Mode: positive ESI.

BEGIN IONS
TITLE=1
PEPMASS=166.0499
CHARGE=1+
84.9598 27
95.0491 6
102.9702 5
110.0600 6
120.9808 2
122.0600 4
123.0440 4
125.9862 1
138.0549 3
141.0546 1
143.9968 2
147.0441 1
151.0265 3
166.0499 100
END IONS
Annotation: The ion is C8H8NO3+. May be an in-source fragment. Retention time: 2.3 min.

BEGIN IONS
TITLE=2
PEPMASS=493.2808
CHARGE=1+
84.0808 4 C5H10N+
91.0543 2 C7H7+
98.0964 12 C6H12N+
100.0757 7 C5H10NO+
112.1120 8 C7H14N+
113.0710 3 C5H9N2O+
119.0491 11 C8H7O+
120.0572 8 C8H8O+•
129.1385 7 C7H17N2+
147.0443 2 C9H7O2+
155.1178 24 C8H15N2O+
156.1215 2
169.1331 3 C9H17N2O+
204.1023 2 C12H14NO2+
212.1758 5 C11H22N3O+
214.1913 7 C11H24N3O+
229.2021 13 C11H25N4O+
230.2058 2
247.0756 2 C17H11O2+
251.0699 16 C16H11O3+
252.0736 3
253.0856 3 C16H13O3+
265.0856 36 C17H13O3+
266.0889 8
269.0802 2 C16H13O4+
322.1434 6 C20H20NO3+
323.1458 2
348.1595 2 C22H22NO3+
419.1964 4 C25H27N2O4+ (loss of C3H10N2)
450.2384 5 C26H32N3O4+ (loss of C2H5N)
451.2415 2
464.2540 9 C27H34N3O4+ (loss of CH3N)
465.2574 4
476.2543 5 C28H34N3O4+ (loss of NH3)
477.2579 2
493.2806 100 C28H37N4O4+ (precursor)
END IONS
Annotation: Tentatively O=C1CC2NCCCNCCCCN(CCCN1)C(=O)C1c3c(cccc32)OC1c1ccc(O)cc1 or a related isomer (C28H36N4O4, [M+H]+). Confidence 0.51. Retention time: 2.3 min.
Structure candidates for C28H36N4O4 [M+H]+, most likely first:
- O=C1C2c3cc(ccc3OC2c2ccc(O)cc2)C2CC(O)=NCCCN1CCCCNCCCN2 (0.27)
- O=C1CC2NCCCNCCCCN(CCCN1)C(=O)C=Cc1ccc(O)c(c1)Oc1ccc2cc1 (0.15)
- O=C1CC2NCCCNCCCCN(CCCN1)C(=O)C1c3c(cccc32)OC1c1ccc(O)cc1 (0.14)
- none of these (0.44)

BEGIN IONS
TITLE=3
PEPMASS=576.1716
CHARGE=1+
85.0285 14 C4H5O2+
86.0601 16 C4H8NO+
129.0546 4
287.0545 7 C15H11O6+
299.0543 20 C16H11O6+
300.0575 4
311.0537 4
313.0381 2
314.0652 100 C16H12NO6+
315.0699 19
316.0763 2
323.0545 2
327.0496 12 C17H11O7+
328.0528 3
329.0650 20 C17H13O7+
330.0678 5
339.0857 3
345.0605 5 C17H13O8+
346.0700 2
353.0711 2
367.0802 3
368.0332 1
368.0765 28 C19H14NO7+
369.0806 7
386.0918 1
394.0921 3
395.0759 6 C21H15O8+
396.0882 2
412.1041 3
413.0862 10 C21H17O9+
414.0879 2
430.1133 18 C21H20NO9+
431.1176 5
435.1996 1
460.1255 4
576.1759 2 C27H30NO13+ (precursor)
END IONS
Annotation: Tentative composition C27H30NO13+. A better scan would help confirm this. Confidence 0.68. Retention time: 2.3 min.

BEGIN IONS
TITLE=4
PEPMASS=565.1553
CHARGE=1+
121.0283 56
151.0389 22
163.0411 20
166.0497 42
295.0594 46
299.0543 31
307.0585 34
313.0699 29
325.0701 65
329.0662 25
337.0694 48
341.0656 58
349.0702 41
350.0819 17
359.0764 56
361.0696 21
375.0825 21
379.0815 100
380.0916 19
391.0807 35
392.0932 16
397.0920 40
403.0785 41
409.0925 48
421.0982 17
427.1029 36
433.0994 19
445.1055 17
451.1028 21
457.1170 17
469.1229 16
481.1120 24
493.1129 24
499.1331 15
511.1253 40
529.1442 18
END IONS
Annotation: The ion is C26H29O14+. Retention time: 2.3 min.

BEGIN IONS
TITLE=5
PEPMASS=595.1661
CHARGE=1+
295.0594 40 C17H11O5+
299.0542 32 C16H11O6+
303.0492 39 C15H11O7+
307.0593 31 C18H11O5+
311.0538 25
323.0547 33 C18H11O6+
325.0701 67 C18H13O6+
329.0651 33 C17H13O7+
337.0701 43 C19H13O6+
341.0656 55 C18H13O7+
349.0702 31
353.0652 77 C19H13O7+
354.0691 18
365.0648 40
367.0810 24 C20H15O7+
379.0812 30
391.0810 43
393.0965 22
395.0755 64
396.0796 20
403.0805 30
409.0914 56
419.0750 20
421.0913 79
422.0944 22
427.1024 36 C22H19O9+
439.1022 100
440.1054 29
457.1125 50 C23H21O10+
463.1013 21 C25H19O9+
481.1121 20 C25H21O10+
497.1072 23 C25H21O11+ (loss of C2H10O4)
523.1237 34 C27H23O11+ (loss of H8O4)
541.1335 61 C27H25O12+ (loss of 3 H2O)
542.1364 21
559.1447 47 C27H27O13+ (loss of 2 H2O)
END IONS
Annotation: The ion is C27H31O15+. Confidence 1.00. Retention time: 2.4 min.

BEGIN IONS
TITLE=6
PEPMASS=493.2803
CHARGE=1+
84.0809 5 C5H10N+
91.0542 2 C7H7+
98.0964 13 C6H12N+
100.0757 8 C5H10NO+
112.1121 11 C7H14N+
113.0709 3 C5H9N2O+
119.0491 10 C8H7O+
120.0573 6 C8H8O+•
129.1385 11 C7H17N2+
147.0441 9 C9H7O2+
155.1179 25 C8H15N2O+
156.1211 2
166.0498 3 C8H8NO3+
169.1337 3 C9H17N2O+
204.1020 7 C12H14NO2+
212.1756 5 C11H22N3O+
214.1914 8 C11H24N3O+
229.2023 13 C11H25N4O+
251.0700 15 C16H11O3+
252.0735 3
253.0861 3 C16H13O3+
265.0856 34 C17H13O3+
266.0891 7
269.0798 2
275.1749 4 C16H23N2O2+
322.1437 5 C20H20NO3+
348.1588 2 C22H22NO3+
349.2599 3
360.2291 2 C20H30N3O3+
375.2396 4 C20H31N4O3+
419.1960 3 C25H27N2O4+ (loss of C3H10N2)
450.2382 6 C26H32N3O4+ (loss of C2H5N)
464.2542 8 C27H34N3O4+ (loss of CH3N)
465.2574 3
476.2541 4 C28H34N3O4+ (loss of NH3)
493.2807 100 C28H37N4O4+ (precursor)
END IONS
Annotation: Tentatively O=C1C2c3cc(ccc3OC2c2ccc(O)cc2)C2CC(O)=NCCCN1CCCCNCCCN2 or a related isomer (C28H36N4O4, [M+H]+). Confidence 0.51. Retention time: 2.4 min.
Structure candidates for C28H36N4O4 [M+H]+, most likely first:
- O=C1C2c3cc(ccc3OC2c2ccc(O)cc2)C2CC(O)=NCCCN1CCCCNCCCN2 (0.35)
- O=C1CC2NCCCNCCCCN(CCCN1)C(=O)C=Cc1ccc(O)c(c1)Oc1ccc2cc1 (0.12)
- O=C1CC2NCCCNCCCCN(CCCN1)C(=O)C1c3c(cccc32)OC1c1ccc(O)cc1 (0.11)
- O=C1CC2NCCCCNCCCN(CCCN1)C(=O)C1c3cc2ccc3OC1c1ccc(O)cc1 (0.06)
- none of these (0.36)

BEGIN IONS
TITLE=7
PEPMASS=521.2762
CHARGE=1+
84.0809 40 C5H10N+
85.0769 5 C4H9N2+
86.0975 5 C5H12N+
98.0965 19 C6H12N+
110.0965 7 C7H12N+
119.0492 19 C8H7O+
120.0574 11 C8H8O+•
147.0459 7
155.1179 29 C8H15N2O+
157.1359 5
163.0411 6
166.0503 8 C8H8NO3+
239.1866 16 C12H23N4O+
257.1972 19 C12H25N4O2+
265.0547 9
265.0856 56 C17H13O3+
266.0932 12 C15H12N3O2+
287.0596 7
307.0591 11
359.2523 5
364.1183 25 C21H18NO5+
365.1281 8
433.1762 22 C25H25N2O5+ (loss of C4H12N2)
434.1783 7
435.2002 18
436.2020 5
446.2169 6
464.2178 51 C26H30N3O5+ (loss of C3H7N)
465.2222 21
477.2299 7
478.2336 44 C27H32N3O5+ (loss of C2H5N)
479.2354 17
493.2890 6
503.2683 9
504.2570 6
521.2766 100 C29H37N4O5+ (precursor)
END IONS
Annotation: C29H37N4O5+; most likely C29H36N4O5 as [M+H]+. No structure assigned. A better scan would help confirm this. Confidence 0.84. Retention time: 2.4 min.

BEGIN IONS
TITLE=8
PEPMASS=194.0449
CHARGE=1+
95.0491 9 C6H7O+ (loss of C3HNO3)
110.0600 13 C6H8NO+ (loss of C3O3)
113.9638 1
117.0334 3
122.0600 5 C7H8NO+ (loss of C2O3)
123.0440 5 C7H7O2+ (loss of C2HNO2)
135.0440 14 C8H7O2+ (loss of CHNO2)
136.0474 1
138.0549 4
139.0633 1
140.0704 2
141.0544 1
145.0284 16
149.0471 3
149.0597 2
150.0549 11 C8H8NO2+ (loss of CO2)
151.0265 4
163.0391 1
166.0499 100 C8H8NO3+ (loss of CO)
167.0533 10
177.0546 25
178.0493 14
194.0447 17 C9H8NO4+ (precursor)
END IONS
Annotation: The ion is C9H8NO4+. Confidence 1.00. Retention time: 2.4 min.
Structure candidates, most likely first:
- DIMBOA, COc1ccc2c(c1)OC(O)C(=O)N2O as [M+H-H2O]+ (0.30)
- 6-methoxy-2-oxo-1,3-benzoxazole-3-carbaldehyde, COc1ccc2c(c1)oc(=O)n2C=O as [M+H]+ (0.05)
- none of these (0.65)

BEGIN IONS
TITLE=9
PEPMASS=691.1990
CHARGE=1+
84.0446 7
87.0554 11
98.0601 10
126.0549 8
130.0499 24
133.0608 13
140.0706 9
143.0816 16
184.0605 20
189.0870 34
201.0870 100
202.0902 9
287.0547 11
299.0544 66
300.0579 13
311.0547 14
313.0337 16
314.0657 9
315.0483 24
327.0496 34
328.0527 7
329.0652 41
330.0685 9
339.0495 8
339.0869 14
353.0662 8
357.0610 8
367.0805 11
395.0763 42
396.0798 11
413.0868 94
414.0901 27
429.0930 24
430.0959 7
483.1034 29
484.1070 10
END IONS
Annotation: Fragments with one fitting formula: 143.0816 C6H11N2O2+, 140.0706 C7H10NO2+, 130.0499 C5H8NO3+, 126.0549 C6H8NO2+, 98.0601 C5H8NO+, 87.0554 C3H7N2O+, 84.0446 C4H6NO+. Ranked ion formulas (unconfirmed): C32H39N2O11S2+ (100% of fragment height). Retention time: 2.5 min.

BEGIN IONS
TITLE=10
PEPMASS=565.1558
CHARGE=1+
311.0541 26 C17H11O6+
323.0547 35 C18H11O6+
337.0703 20 C19H13O6+
341.0657 36 C18H13O7+
353.0654 49 C19H13O7+
365.0655 45
367.0807 17 C20H15O7+
379.0809 20
391.0813 25
395.0760 67
396.0796 19
403.0815 28 C23H15O7+
407.0760 41
409.0913 24
419.0722 15
421.0917 55 C23H17O8+
422.0955 17
425.0865 42
427.1015 17 C22H19O9+
439.1026 34 C23H19O9+
443.0971 30 C22H19O10+
445.0920 16 C25H17O8+
449.0863 40 C24H17O9+
457.1115 16 C23H21O10+
463.1025 23 C25H19O9+
467.0972 40 C24H19O10+ (loss of C2H10O4)
475.1022 37 C26H19O9+ (loss of H10O5)
481.1130 20 C25H21O10+ (loss of CH8O4)
485.1077 45 C24H21O11+ (loss of C2H8O3)
493.1128 36 C26H21O10+ (loss of H8O4)
499.1234 15 C25H23O11+ (loss of CH6O3)
511.1233 100 C26H23O11+ (loss of 3 H2O)
512.1266 37
529.1337 69 C26H25O12+ (loss of 2 H2O)
530.1373 26
547.1441 24 C26H27O13+ (loss of H2O)
END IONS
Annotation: Tentatively CC1OC(c2c(O)c(C3OCC(O)C(O)C3O)c3oc(-c4ccc(O)c(O)c4)cc(=O)c3c2O)C(O)C(O)C1O or a related isomer (C26H28O14, [M+H]+). Likely class: Flavonoids. Confidence 0.51. Retention time: 2.5 min.
Structure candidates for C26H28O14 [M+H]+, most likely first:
- CC1OC(c2c(O)c(C3OCC(O)C(O)C3O)c3oc(-c4ccc(O)c(O)c4)cc(=O)c3c2O)C(O)C(O)C1O (0.18)
- CC1OC(c2c(O)c(C3OCC(O)C(O)C3O)c(O)c3c(=O)cc(-c4ccc(O)c(O)c4)oc23)C(O)C(O)C1O (0.10)
- none of these (0.72)

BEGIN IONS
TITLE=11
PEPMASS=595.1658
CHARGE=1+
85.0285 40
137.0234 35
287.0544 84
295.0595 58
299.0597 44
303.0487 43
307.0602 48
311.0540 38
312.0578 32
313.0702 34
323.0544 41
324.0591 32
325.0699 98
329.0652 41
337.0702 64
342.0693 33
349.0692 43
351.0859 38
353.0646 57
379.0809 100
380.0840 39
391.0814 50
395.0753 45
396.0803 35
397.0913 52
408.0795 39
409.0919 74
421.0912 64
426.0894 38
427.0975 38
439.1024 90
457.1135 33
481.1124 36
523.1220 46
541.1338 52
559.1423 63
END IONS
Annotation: The ion is C27H31O15+. Retention time: 2.5 min.

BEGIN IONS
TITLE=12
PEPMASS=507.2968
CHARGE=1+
84.0810 30 C5H10N+
86.0966 21 C5H12N+
98.0965 22 C6H12N+
100.0757 6 C5H10NO+
110.0965 7 C7H12N+
147.0441 79 C9H7O2+
148.0474 9
153.1024 5 C8H13N2O+
155.1180 8 C8H15N2O+
162.0550 7 C9H8NO2+
186.1604 5 C9H20N3O+
202.0862 8 C12H12NO2+
204.1021 54 C12H14NO2+
205.1055 8
218.1178 8 C13H16NO2+
261.1595 6 C15H21N2O2+
273.1596 13 C16H21N2O2+
275.1752 19 C16H23N2O2+
301.1546 14 C17H21N2O3+
304.2012 8 C17H26N3O2+
306.2171 8 C17H28N3O2+
318.2177 8 C18H28N3O2+
330.1811 5 C18H24N3O3+
332.1969 7 C18H26N3O3+
344.1970 6 C19H26N3O3+
346.2491 13 C20H32N3O2+
358.2128 5 C20H28N3O3+
419.1968 8 C25H27N2O4+ (loss of C4H12N2)
421.2121 6 C25H29N2O4+ (loss of C4H10N2)
450.2387 13 C26H32N3O4+ (loss of C3H7N)
452.2546 27 C26H34N3O4+ (loss of C3H5N)
453.2577 10
464.2544 16 C27H34N3O4+ (loss of C2H5N)
465.2579 6
478.2694 6 C28H36N3O4+ (loss of CH3N)
507.2968 100 C29H39N4O4+ (precursor)
END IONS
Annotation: C29H39N4O4+; most likely C29H38N4O4 as [M+H]+. No structure assigned. Confidence 0.88. Retention time: 2.6 min.

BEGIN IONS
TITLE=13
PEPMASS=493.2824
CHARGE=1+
84.0809 5 C5H10N+
91.0552 2 C7H7+
98.0965 13 C6H12N+
100.0757 8 C5H10NO+
110.0976 2
112.1122 9 C7H14N+
113.0722 2
119.0493 10 C8H7O+
120.0574 6 C8H8O+•
129.1386 10 C7H17N2+
133.1012 5 C10H13+
147.0441 9 C9H7O2+
155.1180 22 C8H15N2O+
163.0392 3 C9H7O3+
169.1340 3 C9H17N2O+
204.1018 7 C12H14NO2+
212.1760 5 C11H22N3O+
214.1915 7 C11H24N3O+
229.2024 12 C11H25N4O+
247.0793 2
251.0704 17 C16H11O3+
252.0743 3
253.0850 3
265.0859 36 C17H13O3+
266.0892 8
275.1756 4 C16H23N2O2+
322.1442 5 C20H20NO3+
349.2654 2
375.2386 3 C20H31N4O3+
419.1954 4 C25H27N2O4+ (loss of C3H10N2)
450.2401 5 C26H32N3O4+ (loss of C2H5N)
451.2502 2
464.2530 6 C27H34N3O4+ (loss of CH3N)
465.2590 3
476.2558 4 C28H34N3O4+ (loss of NH3)
493.2811 100 C28H37N4O4+ (precursor)
END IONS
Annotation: Tentatively O=C1C2c3cc(ccc3OC2c2ccc(O)cc2)C2CC(O)=NCCCN1CCCCNCCCN2 or a related isomer (C28H36N4O4, [M+H]+). Confidence 0.51. Retention time: 2.6 min.
Structure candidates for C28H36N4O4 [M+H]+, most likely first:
- O=C1C2c3cc(ccc3OC2c2ccc(O)cc2)C2CC(O)=NCCCN1CCCCNCCCN2 (0.35)
- O=C1CC2NCCCNCCCCN(CCCN1)C(=O)C=Cc1ccc(O)c(c1)Oc1ccc2cc1 (0.12)
- O=C1CC2NCCCNCCCCN(CCCN1)C(=O)C1c3c(cccc32)OC1c1ccc(O)cc1 (0.11)
- O=C1CC2NCCCCNCCCN(CCCN1)C(=O)C1c3cc2ccc3OC1c1ccc(O)cc1 (0.06)
- none of these (0.36)

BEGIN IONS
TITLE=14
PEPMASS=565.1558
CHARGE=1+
295.0595 54 C17H11O5+
307.0594 50 C18H11O5+
308.0641 14
321.0753 24 C19H13O5+
325.0702 42 C18H13O6+
333.0758 13
337.0702 35 C19H13O6+
349.0708 51
350.0746 18
351.0859 14 C20H15O6+
353.0649 16 C19H13O7+
361.0706 39
362.0744 13
363.0862 23
373.0701 18
379.0810 64
380.0846 19
391.0812 100
392.0846 31
407.0750 15
409.0917 79
410.0955 21
421.0914 21 C23H17O8+
427.1020 24 C22H19O9+
439.1028 21 C23H19O9+
463.1025 28 C25H19O9+
475.1025 28 C26H19O9+ (loss of H10O5)
481.1129 72 C25H21O10+ (loss of CH8O4)
482.1163 26
493.1128 77 C26H21O10+ (loss of H8O4)
494.1161 26
511.1234 83 C26H23O11+ (loss of 3 H2O)
512.1268 31
529.1339 50 C26H25O12+ (loss of 2 H2O)
530.1367 18
547.1434 13 C26H27O13+ (loss of H2O)
END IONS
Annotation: The ion is C26H29O14+. Confidence 1.00. Retention time: 2.6 min.

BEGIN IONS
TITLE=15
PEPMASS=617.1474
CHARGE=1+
85.0291 1 C4H5O2+
89.8983 1
121.1559 1
137.0243 1 C7H5O3+
155.0147 1
155.0832 1
159.9431 1
166.0519 2
185.0429 1 C6H10NaO5+
231.0485 2 C7H12NaO7+
257.0468 3
294.1378 1
308.0331 6
309.0400 4 C17H9O6+
331.1002 19 C12H20NaO9+
332.1074 1
337.1250 2 C15H22NaO7+
351.0471 13 C17H12NaO7+
352.0576 1
397.1491 2 C19H25O9+
409.0585 2 C12H18NaO14+
435.0751 2 C14H20NaO14+
453.0787 10 C21H18NaO10+
454.0918 4
455.0894 3
471.0997 2
472.1830 6
497.1112 4
599.1356 10 C27H28NaO14+ (loss of H2O)
600.1461 4 C27H29NaO14+•
601.2304 5
617.1484 100 C27H30NaO15+ (precursor)
END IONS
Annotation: Tentatively 2''-O-rhamnosylisoorietin, CC1OC(OC2C(c3c(O)cc4oc(-c5ccc(O)c(O)c5)cc(=O)c4c3O)OC(CO)C(O)C2O)C(O)C(O)C1O or a related isomer (C27H30O15, [M+Na]+). Likely class: Flavonoids. Confidence 0.66. Retention time: 2.6 min.

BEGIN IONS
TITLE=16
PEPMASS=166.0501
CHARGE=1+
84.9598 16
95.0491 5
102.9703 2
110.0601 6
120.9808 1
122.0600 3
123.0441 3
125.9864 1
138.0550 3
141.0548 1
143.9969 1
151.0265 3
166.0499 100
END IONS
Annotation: Reads as calcium adduct ion (CaC2H12N3O3+). Confidence 0.59. Retention time: 2.6 min.

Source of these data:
Source: Zea mays with Bacillus subtilis
Mass spectrometer: Q-Exactive
Preparation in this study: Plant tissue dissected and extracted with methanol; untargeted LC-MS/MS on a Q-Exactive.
Material: corn plant tissue
Treatment: Bacillus subtilis inoculation
Extract: methanol
Dataset: Corn-Bacillus Interaction V
Keywords: Metabolomics, LC-MS/MS, Corn, Plant Microbe interaction
